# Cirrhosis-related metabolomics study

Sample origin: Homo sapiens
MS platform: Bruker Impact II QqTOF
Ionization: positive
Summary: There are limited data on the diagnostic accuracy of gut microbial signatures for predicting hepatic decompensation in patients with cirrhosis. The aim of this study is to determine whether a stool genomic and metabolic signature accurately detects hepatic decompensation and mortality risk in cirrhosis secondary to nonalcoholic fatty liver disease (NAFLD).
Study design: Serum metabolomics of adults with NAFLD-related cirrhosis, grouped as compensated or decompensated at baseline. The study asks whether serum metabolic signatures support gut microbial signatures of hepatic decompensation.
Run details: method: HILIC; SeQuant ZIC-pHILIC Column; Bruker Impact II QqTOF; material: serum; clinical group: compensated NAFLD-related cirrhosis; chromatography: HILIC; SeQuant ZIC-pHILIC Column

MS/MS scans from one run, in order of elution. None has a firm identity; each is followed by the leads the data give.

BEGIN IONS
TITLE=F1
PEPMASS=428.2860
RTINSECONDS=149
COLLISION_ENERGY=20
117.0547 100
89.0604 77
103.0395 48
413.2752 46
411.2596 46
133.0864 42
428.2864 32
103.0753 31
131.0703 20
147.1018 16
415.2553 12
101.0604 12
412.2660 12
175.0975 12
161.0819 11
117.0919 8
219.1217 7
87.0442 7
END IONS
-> Candidate ion formulas, none certain: C19H42NO9+ 0.47. Precursor loses NH3 to 411.2596. Small ions: 89.0604 C4H9O2+, 87.0442 C4H7O2+. Possible markers: 89.0604 (polyethylene glycol unit).

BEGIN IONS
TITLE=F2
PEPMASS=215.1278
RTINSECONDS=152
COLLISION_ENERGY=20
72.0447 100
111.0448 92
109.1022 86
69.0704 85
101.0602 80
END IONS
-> C11H19O4+; most likely C11H18O4 as [M+H]+. No structure assigned. This scan alone may not settle the call. Estimated probability 0.83.
Possible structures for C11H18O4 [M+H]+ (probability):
  17% 3,3-dimethyl-1,5-dioxacycloundecane-6,11-dione, CC1(C)COC(=O)CCCCC(=O)OC1
  13% 1,7-dioxacyclotridecane-8,13-dione, O=C1CCCCC(=O)OCCCCCO1
  70% none of these
Fragment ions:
  m/z 111.0448 C6H7O2+
  m/z 109.1022 C8H13+
  m/z 101.0602 C5H9O2+
  m/z 69.0704 C5H9+

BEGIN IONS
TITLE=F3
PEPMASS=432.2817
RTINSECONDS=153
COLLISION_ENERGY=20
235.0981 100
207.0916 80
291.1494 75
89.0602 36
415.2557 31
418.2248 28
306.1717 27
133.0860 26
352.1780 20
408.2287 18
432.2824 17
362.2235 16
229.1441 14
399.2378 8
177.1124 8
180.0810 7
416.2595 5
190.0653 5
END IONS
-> Ion formula probably C18H42NO10+. This scan alone may not settle the call. Estimated probability 0.74.
Fragment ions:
  m/z 432.2824 C18H42NO10+ precursor
  m/z 415.2557 C18H39O10+
  m/z 235.0981 C13H15O4+
  m/z 229.1441 C12H21O4+
  m/z 180.0810 C13H10N+
  m/z 177.1124 C8H17O4+
  m/z 133.0860 C6H13O3+
  m/z 89.0602 C4H9O2+

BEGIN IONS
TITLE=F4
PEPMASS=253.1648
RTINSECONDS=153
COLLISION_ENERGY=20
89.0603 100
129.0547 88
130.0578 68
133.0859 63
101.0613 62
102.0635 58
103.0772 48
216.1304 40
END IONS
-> C11H25O6+; most likely C11H24O6 as [M+H]+. No structure assigned. This scan alone may not settle the call. Estimated probability 0.77.
Possible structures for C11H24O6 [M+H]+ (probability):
  19% COCCOCCOCOCCOCCOC
  4% 2,5,8,11,14-Pentaoxahexadecan-16-ol, COCCOCCOCCOCCOCCO
  77% none of these
Fragment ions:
  m/z 133.0859 C6H13O3+
  m/z 129.0547 C6H9O3+
  m/z 103.0772 C5H11O2+
  m/z 101.0613 C5H9O2+
  m/z 89.0603 C4H9O2+

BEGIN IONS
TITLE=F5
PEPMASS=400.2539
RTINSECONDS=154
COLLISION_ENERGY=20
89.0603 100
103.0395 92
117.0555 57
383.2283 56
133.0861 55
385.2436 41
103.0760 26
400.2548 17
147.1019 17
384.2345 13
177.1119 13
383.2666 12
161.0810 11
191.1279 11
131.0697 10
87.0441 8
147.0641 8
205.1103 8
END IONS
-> Ion formula probably C17H38NO9+. Estimated probability 0.63.
Possible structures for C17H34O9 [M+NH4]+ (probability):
  18% CCOCCOCCOCCOCCOCCOCCOCC(=O)OC
  6% CCOC(=O)COCCOCCOCCOCCOCCOCCOC
  76% none of these
Fragment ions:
  m/z 400.2548 C17H38NO9+ precursor
  m/z 383.2283 C17H35O9+
  m/z 191.1279 C9H19O4+
  m/z 177.1119 C8H17O4+
  m/z 161.0810 C7H13O4+
  m/z 147.1019 C7H15O3+
  m/z 147.0641 C6H11O4+
  m/z 133.0861 C6H13O3+
  m/z 131.0697 C6H11O3+
  m/z 117.0555 C5H9O3+
  m/z 103.0760 C5H11O2+
  m/z 103.0395 C4H7O3+
  m/z 89.0603 C4H9O2+
  m/z 87.0441 C4H7O2+

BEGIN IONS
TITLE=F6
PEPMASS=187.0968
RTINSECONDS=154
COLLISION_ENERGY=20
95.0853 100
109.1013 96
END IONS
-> C9H15O4+; most likely C9H14O4 as [M+H]+. No structure assigned. This scan alone may not settle the call. Estimated probability 0.88.
Fragment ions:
  m/z 109.1013 C8H13+
  m/z 95.0853 C7H11+

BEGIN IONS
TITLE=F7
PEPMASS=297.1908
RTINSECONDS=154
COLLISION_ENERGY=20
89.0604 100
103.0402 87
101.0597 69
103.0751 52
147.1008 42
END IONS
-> C13H29O7+; most likely C13H28O7 as [M+H]+. No structure assigned. Estimated probability 0.90.
Possible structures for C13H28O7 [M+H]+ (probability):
  43% hexaethylene glycol monomethyl ether, COCCOCCOCCOCCOCCOCCO
  4% OCCOCCOCCCOCCOCCOCCO (in silico)
  53% none of these
Fragment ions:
  m/z 147.1008 C7H15O3+
  m/z 103.0751 C5H11O2+
  m/z 103.0402 C4H7O3+
  m/z 101.0597 C5H9O2+
  m/z 89.0604 C4H9O2+

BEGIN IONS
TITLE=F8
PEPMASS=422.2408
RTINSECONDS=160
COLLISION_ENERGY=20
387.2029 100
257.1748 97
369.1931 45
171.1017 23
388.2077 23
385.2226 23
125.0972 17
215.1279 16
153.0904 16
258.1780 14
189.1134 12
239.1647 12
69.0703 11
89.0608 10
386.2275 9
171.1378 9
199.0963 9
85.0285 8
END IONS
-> Precursor loses H2O + NH3 to 387.2029. Small ions: 89.0608 C4H9O2+, 69.0703 C5H9+.

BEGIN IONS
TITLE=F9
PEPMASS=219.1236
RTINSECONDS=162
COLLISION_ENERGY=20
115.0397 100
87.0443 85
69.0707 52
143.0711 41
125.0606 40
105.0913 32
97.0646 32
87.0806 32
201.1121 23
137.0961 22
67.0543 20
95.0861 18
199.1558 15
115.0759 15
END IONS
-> [M+H]+ of C10H18O5; best candidate, uncertain: neopentyl glycol glutarate, CC(C)(CO)COC(=O)CCCC(=O)O. Estimated probability 0.59.
Possible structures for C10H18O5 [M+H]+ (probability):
  59% neopentyl glycol glutarate, CC(C)(CO)COC(=O)CCCC(=O)O
  4% 5-(5-hydroxypentoxy)-5-oxopentanoic acid, O=C(O)CCCC(=O)OCCCCCO
  37% none of these
Fragment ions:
  m/z 201.1121 C10H17O4+
  m/z 143.0711 C7H11O3+
  m/z 137.0961 C9H13O+
  m/z 125.0606 C7H9O2+
  m/z 115.0759 C6H11O2+
  m/z 115.0397 C5H7O3+
  m/z 105.0913 C5H13O2+
  m/z 97.0646 C6H9O+
  m/z 95.0861 C7H11+
  m/z 87.0806 C5H11O+
  m/z 87.0443 C4H7O2+
  m/z 69.0707 C5H9+
  m/z 67.0543 C5H7+

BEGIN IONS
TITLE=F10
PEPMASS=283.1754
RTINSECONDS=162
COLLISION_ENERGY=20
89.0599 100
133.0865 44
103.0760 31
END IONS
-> Likely Hexaethylene glycol, OCCOCCOCCOCCOCCOCCO (C12H26O7, [M+H]+). Class: Organooxygen compounds. Estimated probability 0.73.
Possible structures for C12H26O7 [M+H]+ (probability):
  73% Hexaethylene glycol, OCCOCCOCCOCCOCCOCCO
  12% COCCOCCOCCOCCOCCOCO
  15% none of these
Fragment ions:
  m/z 133.0865 C6H13O3+ (piece *CCOCCOCCO)
  m/z 103.0760 C5H11O2+
  m/z 89.0599 C4H9O2+ (piece *CCOCCO)

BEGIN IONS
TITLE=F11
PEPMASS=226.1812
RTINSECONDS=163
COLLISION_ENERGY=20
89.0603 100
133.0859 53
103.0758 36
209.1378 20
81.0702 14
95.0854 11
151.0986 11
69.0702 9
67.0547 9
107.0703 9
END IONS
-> Ion formula probably C13H24NO2+. Estimated probability 0.69.
Fragment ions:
  m/z 103.0758 C5H11O2+
  m/z 95.0854 C7H11+
  m/z 81.0702 C6H9+
  m/z 69.0702 C5H9+
  m/z 67.0547 C5H7+

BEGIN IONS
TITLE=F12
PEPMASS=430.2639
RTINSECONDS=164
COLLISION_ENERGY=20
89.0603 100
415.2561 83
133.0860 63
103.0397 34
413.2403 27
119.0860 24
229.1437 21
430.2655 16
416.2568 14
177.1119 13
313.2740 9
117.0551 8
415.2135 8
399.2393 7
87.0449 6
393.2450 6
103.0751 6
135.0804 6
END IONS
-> Ion formula probably C18H40NO10+. This spectrum alone may not be enough to confirm it. Estimated probability 0.69.
Fragment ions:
  m/z 430.2655 C18H40NO10+ precursor
  m/z 413.2403 C18H37O10+
  m/z 229.1437 C12H21O4+
  m/z 177.1119 C8H17O4+
  m/z 135.0804 C9H11O+
  m/z 133.0860 C6H13O3+
  m/z 119.0860 C9H11+
  m/z 117.0551 C5H9O3+
  m/z 103.0751 C5H11O2+
  m/z 103.0397 C4H7O3+
  m/z 89.0603 C4H9O2+
  m/z 87.0449 C4H7O2+

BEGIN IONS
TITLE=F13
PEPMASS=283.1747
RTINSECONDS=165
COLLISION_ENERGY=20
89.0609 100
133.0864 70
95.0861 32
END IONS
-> Ion formula probably C12H27O7+. Estimated probability 0.55.
Possible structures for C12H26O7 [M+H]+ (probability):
  44% Hexaethylene glycol, OCCOCCOCCOCCOCCOCCO
  56% none of these
Fragment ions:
  m/z 133.0864 C6H13O3+
  m/z 95.0861 C7H11+
  m/z 89.0609 C4H9O2+

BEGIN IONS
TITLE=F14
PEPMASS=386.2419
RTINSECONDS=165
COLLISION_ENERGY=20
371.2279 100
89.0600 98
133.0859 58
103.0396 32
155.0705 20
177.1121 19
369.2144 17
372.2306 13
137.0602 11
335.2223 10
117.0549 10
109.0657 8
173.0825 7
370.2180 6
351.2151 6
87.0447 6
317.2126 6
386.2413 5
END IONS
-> Ion formula probably C16H36NO9+. This spectrum alone may not be enough to confirm it. Estimated probability 0.58.
Fragment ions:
  m/z 386.2413 C16H36NO9+ precursor
  m/z 369.2144 C16H33O9+
  m/z 177.1121 C8H17O4+
  m/z 173.0825 C8H13O4+
  m/z 155.0705 C8H11O3+
  m/z 137.0602 C8H9O2+
  m/z 133.0859 C6H13O3+
  m/z 117.0549 C5H9O3+
  m/z 109.0657 C7H9O+
  m/z 103.0396 C4H7O3+
  m/z 89.0600 C4H9O2+
  m/z 87.0447 C4H7O2+

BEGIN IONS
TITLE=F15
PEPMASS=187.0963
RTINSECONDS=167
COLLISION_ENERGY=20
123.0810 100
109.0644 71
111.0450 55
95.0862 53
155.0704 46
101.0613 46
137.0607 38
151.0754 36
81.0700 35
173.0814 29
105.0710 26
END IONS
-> C9H15O4+; most likely C9H14O4 as [M+H]+. No structure assigned. Estimated probability 0.87.
Fragment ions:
  m/z 173.0814 C8H13O4+
  m/z 155.0704 C8H11O3+
  m/z 151.0754 C9H11O2+
  m/z 137.0607 C8H9O2+
  m/z 123.0810 C8H11O+
  m/z 111.0450 C6H7O2+
  m/z 109.0644 C7H9O+
  m/z 105.0710 C8H9+
  m/z 101.0613 C5H9O2+
  m/z 95.0862 C7H11+
  m/z 81.0700 C6H9+

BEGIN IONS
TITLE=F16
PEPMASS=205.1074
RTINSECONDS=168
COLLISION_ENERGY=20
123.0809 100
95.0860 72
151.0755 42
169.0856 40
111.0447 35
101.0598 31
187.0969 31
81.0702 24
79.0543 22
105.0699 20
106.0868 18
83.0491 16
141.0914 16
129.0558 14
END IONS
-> C9H17O5+; most likely C9H16O5 as [M+H]+. No structure assigned. This scan alone may not settle the call. Estimated probability 0.91.
Fragment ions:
  m/z 187.0969 C9H15O4+
  m/z 169.0856 C9H13O3+
  m/z 151.0755 C9H11O2+
  m/z 141.0914 C8H13O2+
  m/z 129.0558 C6H9O3+
  m/z 123.0809 C8H11O+
  m/z 111.0447 C6H7O2+
  m/z 105.0699 C8H9+
  m/z 101.0598 C5H9O2+
  m/z 95.0860 C7H11+
  m/z 83.0491 C5H7O+
  m/z 81.0702 C6H9+
  m/z 79.0543 C6H7+

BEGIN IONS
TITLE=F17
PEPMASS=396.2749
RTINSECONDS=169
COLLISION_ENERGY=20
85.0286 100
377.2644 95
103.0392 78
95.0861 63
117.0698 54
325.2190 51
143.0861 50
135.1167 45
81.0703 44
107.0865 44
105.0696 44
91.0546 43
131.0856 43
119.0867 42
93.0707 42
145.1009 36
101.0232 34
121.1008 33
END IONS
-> C22H38NO5+; most likely C22H34O5 as [M+NH4]+. No structure assigned. This scan alone may not settle the call. Estimated probability 0.76.
Fragment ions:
  m/z 325.2190 C22H29O2+
  m/z 145.1009 C11H13+
  m/z 143.0861 C11H11+
  m/z 135.1167 C10H15+
  m/z 131.0856 C10H11+
  m/z 121.1008 C9H13+
  m/z 119.0867 C9H11+
  m/z 117.0698 C9H9+
  m/z 107.0865 C8H11+
  m/z 105.0696 C8H9+
  m/z 103.0392 C4H7O3+
  m/z 101.0232 C4H5O3+
  m/z 95.0861 C7H11+
  m/z 93.0707 C7H9+
  m/z 91.0546 C7H7+
  m/z 85.0286 C4H5O2+
  m/z 81.0703 C6H9+

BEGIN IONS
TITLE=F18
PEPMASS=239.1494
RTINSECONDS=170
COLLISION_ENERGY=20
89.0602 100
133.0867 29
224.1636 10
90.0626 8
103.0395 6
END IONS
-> [M+H]+ of C10H22O6; best candidate, uncertain: pentaethylene glycol, OCCOCCOCCOCCOCCO. Estimated probability 0.65.
Possible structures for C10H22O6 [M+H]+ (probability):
  65% pentaethylene glycol, OCCOCCOCCOCCOCCO
  35% none of these
Fragment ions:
  m/z 133.0867 C6H13O3+
  m/z 103.0395 C4H7O3+
  m/z 89.0602 C4H9O2+

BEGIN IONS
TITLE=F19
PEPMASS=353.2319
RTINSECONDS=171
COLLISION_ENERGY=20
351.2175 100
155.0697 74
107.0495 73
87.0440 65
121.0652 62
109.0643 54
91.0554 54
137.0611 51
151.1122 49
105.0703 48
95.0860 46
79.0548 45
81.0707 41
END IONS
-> C20H33O5+; most likely C20H32O5 as [M+H]+. No structure assigned. Estimated probability 0.71.
Fragment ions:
  m/z 155.0697 C8H11O3+
  m/z 151.1122 C10H15O+
  m/z 137.0611 C8H9O2+
  m/z 121.0652 C8H9O+
  m/z 109.0643 C7H9O+
  m/z 107.0495 C7H7O+
  m/z 105.0703 C8H9+
  m/z 95.0860 C7H11+
  m/z 91.0554 C7H7+
  m/z 87.0440 C4H7O2+
  m/z 81.0707 C6H9+
  m/z 79.0548 C6H7+

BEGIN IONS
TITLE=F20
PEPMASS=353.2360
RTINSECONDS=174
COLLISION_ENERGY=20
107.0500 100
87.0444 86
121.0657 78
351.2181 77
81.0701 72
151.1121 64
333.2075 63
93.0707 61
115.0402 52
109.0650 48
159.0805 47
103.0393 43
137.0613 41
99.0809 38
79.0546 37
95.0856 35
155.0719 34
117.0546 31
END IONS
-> Ion formula probably C20H33O5+. This scan alone may not settle the call. Estimated probability 0.70.
Fragment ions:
  m/z 159.0805 C11H11O+
  m/z 155.0719 C8H11O3+
  m/z 151.1121 C10H15O+
  m/z 137.0613 C8H9O2+
  m/z 121.0657 C8H9O+
  m/z 117.0546 C5H9O3+
  m/z 115.0402 C5H7O3+
  m/z 109.0650 C7H9O+
  m/z 107.0500 C7H7O+
  m/z 103.0393 C4H7O3+
  m/z 99.0809 C6H11O+
  m/z 95.0856 C7H11+
  m/z 93.0707 C7H9+
  m/z 87.0444 C4H7O2+
  m/z 81.0701 C6H9+
  m/z 79.0546 C6H7+

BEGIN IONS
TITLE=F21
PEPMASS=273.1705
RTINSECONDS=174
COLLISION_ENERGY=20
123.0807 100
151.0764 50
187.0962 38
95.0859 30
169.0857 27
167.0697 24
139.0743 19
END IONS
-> Ion formula probably C14H25O5+. This scan alone may not settle the call. Estimated probability 0.72.
Fragment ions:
  m/z 187.0962 C9H15O4+
  m/z 169.0857 C9H13O3+
  m/z 139.0743 C8H11O2+
  m/z 123.0807 C8H11O+
  m/z 95.0859 C7H11+

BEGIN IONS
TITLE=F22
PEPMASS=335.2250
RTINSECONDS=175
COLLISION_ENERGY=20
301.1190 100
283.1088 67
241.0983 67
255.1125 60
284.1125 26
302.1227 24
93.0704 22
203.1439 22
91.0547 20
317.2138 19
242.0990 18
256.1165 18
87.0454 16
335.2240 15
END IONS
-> Ion formula probably C20H31O4+. Another ion of the same compound would help confirm this. Much of the strong signal is not assigned to this ion.

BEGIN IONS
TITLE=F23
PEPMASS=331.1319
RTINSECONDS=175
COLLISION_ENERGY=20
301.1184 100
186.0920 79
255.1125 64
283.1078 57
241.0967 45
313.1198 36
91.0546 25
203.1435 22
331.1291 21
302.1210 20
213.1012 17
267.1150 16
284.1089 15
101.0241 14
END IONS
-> Ion formula probably C17H19N2O5+. Estimated probability 0.59.
Fragment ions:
  m/z 331.1291 C17H19N2O5+ precursor
  m/z 313.1198 C17H17N2O4+
  m/z 301.1184 C16H17N2O4+
  m/z 283.1078 C16H15N2O3+
  m/z 267.1150 C16H15N2O2+
  m/z 255.1125 C15H15N2O2+
  m/z 241.0967 C14H13N2O2+
  m/z 213.1012 C13H13N2O+
  m/z 203.1435 C14H19O+
  m/z 186.0920 C12H12NO+
  m/z 101.0241 C4H5O3+
  m/z 91.0546 C7H7+

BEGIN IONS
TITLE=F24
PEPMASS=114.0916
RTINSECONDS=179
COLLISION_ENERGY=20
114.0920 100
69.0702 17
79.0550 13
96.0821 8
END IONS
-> Likely Caprolactam, OC1=NCCCCC1 (C6H11NO, [M+H]+). Estimated probability 0.70.
Possible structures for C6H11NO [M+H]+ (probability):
  70% Caprolactam, OC1=NCCCCC1
  30% none of these
Fragment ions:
  m/z 114.0920 C6H12NO+ precursor
  m/z 96.0821 C6H10N+
  m/z 79.0550 C6H7+
  m/z 69.0702 C5H9+

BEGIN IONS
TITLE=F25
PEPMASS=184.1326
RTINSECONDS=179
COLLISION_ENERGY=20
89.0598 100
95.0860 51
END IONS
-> Composition C10H18NO2+; not identified further. This scan alone may not settle the call. Estimated probability 0.98.
Fragment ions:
  m/z 95.0860 C7H11+
